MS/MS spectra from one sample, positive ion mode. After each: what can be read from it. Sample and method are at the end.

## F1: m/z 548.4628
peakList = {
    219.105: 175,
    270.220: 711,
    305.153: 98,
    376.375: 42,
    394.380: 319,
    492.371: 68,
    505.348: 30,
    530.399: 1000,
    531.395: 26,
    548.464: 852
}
Best ion formula, uncertain: C34H62NO4+. A better scan would help confirm this. tR 31.1 min.

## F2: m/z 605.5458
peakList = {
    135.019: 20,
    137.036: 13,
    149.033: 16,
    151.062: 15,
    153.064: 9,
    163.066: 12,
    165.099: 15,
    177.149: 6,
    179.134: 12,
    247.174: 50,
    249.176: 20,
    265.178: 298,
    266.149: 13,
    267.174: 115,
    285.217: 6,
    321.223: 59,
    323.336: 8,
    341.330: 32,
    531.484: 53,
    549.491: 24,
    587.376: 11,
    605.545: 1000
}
The ion is C39H73O4+. A better scan would help confirm this. tR 31.2 min.

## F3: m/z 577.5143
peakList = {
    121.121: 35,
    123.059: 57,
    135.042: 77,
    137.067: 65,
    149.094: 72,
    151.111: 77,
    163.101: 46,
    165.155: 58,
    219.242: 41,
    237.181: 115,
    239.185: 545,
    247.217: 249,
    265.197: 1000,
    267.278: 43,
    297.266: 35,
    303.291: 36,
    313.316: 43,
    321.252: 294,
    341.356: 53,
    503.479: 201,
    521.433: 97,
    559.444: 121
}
The ion is C37H69O4+. A better scan would help confirm this. tR 31.0 min.

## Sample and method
Organism or sample type: Homo sapiens
Acquired on: LTQ Orbitrap Velos
Preparation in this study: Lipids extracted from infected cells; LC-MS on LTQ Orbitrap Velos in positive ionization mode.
Strain: 2B4
Method: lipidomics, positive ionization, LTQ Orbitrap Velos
Material: cells
Dose: MOI 5
Treatment: icSARS-CoV delta ORF6 mutant infection
Time: 72 h post-infection
Data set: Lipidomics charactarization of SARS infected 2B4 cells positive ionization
Tags: proteomics
